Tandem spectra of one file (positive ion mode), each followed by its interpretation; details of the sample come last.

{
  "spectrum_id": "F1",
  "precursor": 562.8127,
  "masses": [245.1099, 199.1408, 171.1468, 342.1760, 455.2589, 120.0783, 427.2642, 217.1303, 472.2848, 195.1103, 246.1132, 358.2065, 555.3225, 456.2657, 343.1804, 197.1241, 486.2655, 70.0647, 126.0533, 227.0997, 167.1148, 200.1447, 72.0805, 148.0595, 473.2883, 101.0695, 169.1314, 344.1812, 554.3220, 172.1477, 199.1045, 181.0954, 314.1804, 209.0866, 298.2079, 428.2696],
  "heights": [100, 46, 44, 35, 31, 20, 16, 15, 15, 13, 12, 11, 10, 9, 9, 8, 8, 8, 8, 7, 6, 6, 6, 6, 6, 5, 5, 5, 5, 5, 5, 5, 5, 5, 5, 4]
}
Fragments with one fitting formula: 72.0805 C4H10N+, 70.0647 C4H8N+. Formula: undetermined. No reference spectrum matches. Observed at 4.5 min.

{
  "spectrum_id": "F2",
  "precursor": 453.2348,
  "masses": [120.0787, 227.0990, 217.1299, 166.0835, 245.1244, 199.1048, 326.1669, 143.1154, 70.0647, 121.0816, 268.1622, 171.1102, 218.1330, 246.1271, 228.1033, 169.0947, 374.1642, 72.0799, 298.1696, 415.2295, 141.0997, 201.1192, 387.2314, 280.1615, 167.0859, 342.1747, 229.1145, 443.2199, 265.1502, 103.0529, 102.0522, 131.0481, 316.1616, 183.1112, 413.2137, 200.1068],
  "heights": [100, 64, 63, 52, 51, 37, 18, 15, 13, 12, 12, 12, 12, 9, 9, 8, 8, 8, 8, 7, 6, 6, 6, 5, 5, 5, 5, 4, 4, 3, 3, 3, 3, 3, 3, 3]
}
Fragments with one fitting formula: 72.0799 C4H10N+, 70.0647 C4H8N+. Formula: undetermined. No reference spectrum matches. Observed at 4.6 min.

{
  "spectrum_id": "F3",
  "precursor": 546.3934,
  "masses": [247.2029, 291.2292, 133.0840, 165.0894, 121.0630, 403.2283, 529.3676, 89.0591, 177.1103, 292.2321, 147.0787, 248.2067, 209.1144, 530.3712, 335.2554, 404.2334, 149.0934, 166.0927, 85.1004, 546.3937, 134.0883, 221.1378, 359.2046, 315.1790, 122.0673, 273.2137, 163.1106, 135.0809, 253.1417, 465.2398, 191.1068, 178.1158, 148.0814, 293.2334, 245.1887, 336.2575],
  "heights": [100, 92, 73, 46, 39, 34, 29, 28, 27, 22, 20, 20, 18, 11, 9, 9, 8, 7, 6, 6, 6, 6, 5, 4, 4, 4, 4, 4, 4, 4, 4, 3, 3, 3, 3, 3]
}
Losses from the precursor: NH3 to 529.3676. Fragments with one fitting formula: 89.0591 C4H9O2+, 85.1004 C6H13+. Formula: undetermined. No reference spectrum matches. Observed at 7.7 min.

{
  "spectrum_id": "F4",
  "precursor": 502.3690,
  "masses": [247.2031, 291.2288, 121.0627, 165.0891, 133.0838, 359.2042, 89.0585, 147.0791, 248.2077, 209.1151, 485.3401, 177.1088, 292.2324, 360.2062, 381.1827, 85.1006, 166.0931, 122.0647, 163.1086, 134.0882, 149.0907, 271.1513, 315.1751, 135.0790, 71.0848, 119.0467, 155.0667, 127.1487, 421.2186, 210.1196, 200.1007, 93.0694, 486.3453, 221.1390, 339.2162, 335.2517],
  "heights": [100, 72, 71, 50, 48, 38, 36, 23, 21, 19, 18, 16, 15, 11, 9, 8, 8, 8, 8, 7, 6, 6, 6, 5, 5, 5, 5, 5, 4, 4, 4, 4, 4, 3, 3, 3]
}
Losses from the precursor: NH3 to 485.3401. Fragments with one fitting formula: 85.1006 C6H13+, 71.0848 C5H11+. Formula: undetermined. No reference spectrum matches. Observed at 7.7 min.

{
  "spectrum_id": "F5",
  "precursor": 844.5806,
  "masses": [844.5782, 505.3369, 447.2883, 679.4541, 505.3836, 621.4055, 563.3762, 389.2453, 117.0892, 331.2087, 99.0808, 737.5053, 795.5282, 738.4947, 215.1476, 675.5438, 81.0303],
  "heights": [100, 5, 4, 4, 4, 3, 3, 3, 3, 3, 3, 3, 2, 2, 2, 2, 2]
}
Tentative composition C47H84NNaO8P+. A better scan would help confirm this. Observed at 10.5 min.
Assigned peaks: 844.5782: C47H84NNaO8P+ precursor | 737.5053: C40H75NaO8P+ (loss of C7H9N) | 505.3836: C29H54NaO5+ | 99.0808: C6H11O+ | 81.0303: C3H6NaO+

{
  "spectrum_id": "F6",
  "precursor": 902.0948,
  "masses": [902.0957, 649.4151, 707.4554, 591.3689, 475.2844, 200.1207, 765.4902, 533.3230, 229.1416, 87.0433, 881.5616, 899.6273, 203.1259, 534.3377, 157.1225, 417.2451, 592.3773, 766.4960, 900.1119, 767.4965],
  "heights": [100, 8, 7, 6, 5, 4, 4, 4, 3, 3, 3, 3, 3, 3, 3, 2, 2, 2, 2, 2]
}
Fragments with one fitting formula: 157.1225 C9H17O2+, 87.0433 C4H7O2+. Formula: undetermined. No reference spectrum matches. Observed at 11.1 min.

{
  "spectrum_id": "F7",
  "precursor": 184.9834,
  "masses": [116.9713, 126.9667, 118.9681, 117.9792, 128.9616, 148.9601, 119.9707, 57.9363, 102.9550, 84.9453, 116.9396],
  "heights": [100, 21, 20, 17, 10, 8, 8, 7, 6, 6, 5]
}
Reads as inorganic or metal-containing ion. Observed at 11.4 min.

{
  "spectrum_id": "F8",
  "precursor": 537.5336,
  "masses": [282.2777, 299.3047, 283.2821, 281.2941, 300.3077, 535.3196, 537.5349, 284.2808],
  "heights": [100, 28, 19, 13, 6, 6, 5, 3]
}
Tentatively N-[2-(hexadecanoylamino)ethyl]hexadecanamide, CCCCCCCCCCCCCCCC(=O)NCCNC(=O)CCCCCCCCCCCCCCC or a related isomer (C34H68N2O2, [M+H]+). Likely class: Fatty Acyls. Observed at 12.0 min.
Structure candidates for C34H68N2O2 [M+H]+, most likely first: N-[2-(hexadecanoylamino)ethyl]hexadecanamide, CCCCCCCCCCCCCCCC(=O)NCCNC(=O)CCCCCCCCCCCCCCC (68%) | something else (32%)
Assigned peaks: 537.5349: C34H69N2O2+ precursor | 299.3047: C18H39N2O+ | 282.2777: C18H36NO+ | 281.2941: C18H37N2+

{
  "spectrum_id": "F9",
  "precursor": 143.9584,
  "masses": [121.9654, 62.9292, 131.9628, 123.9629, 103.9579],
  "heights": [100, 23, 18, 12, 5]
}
Reads as inorganic or metal-containing ion. Observed at 12.6 min.

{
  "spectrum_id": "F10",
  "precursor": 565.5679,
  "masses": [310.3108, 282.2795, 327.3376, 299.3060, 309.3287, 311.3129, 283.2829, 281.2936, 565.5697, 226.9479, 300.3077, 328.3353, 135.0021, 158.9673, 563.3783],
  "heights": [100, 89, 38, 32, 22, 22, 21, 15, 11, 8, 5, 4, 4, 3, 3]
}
Tentatively N-[2-(hexadecanoylamino)ethyl]octadecanamide, CCCCCCCCCCCCCCCCCC(=O)NCCNC(=O)CCCCCCCCCCCCCCC or a related isomer (C36H72N2O2, [M+H]+). Likely class: Fatty Acyls. Observed at 13.1 min.
Structure candidates for C36H72N2O2 [M+H]+, most likely first: N-[2-(hexadecanoylamino)ethyl]octadecanamide, CCCCCCCCCCCCCCCCCC(=O)NCCNC(=O)CCCCCCCCCCCCCCC (58%) | something else (42%)
Assigned peaks: 565.5697: C36H73N2O2+ precursor | 327.3376: C20H43N2O+ | 310.3108: C20H40NO+ | 299.3060: C18H39N2O+ | 282.2795: C18H36NO+ | 281.2936: C18H37N2+

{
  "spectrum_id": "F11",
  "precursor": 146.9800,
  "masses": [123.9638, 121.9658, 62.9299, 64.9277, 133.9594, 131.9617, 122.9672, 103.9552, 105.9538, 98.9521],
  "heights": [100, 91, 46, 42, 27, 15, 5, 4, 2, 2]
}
Reads as inorganic or metal-containing ion. Observed at 13.1 min.

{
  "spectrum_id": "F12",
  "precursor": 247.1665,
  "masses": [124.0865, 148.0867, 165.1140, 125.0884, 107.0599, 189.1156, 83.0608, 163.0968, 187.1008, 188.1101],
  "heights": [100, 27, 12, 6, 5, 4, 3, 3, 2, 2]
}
Tentative composition C12H19N6+. Observed at 13.1 min.
Assigned peaks: 165.1140: C8H13N4+ (loss of C4H6N2) | 148.0867: C8H10N3+ (loss of C4H9N3) | 124.0865: C6H10N3+ (loss of C6H9N3) | 107.0599: C6H7N2+ (loss of C6H12N4)

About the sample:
Source given for the study: food fermentation metagenome
Instrument: maXis
Preparation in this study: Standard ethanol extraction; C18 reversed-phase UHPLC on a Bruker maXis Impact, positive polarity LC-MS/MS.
Run details: extract: ethanol; food category: Cheese_cow_soft_bloomy; material: bloomy cheese; method: C18 RP-UHPLC, positive, maXis Impact
Dataset: GFOP - Food - Plate7 cheese
MassIVE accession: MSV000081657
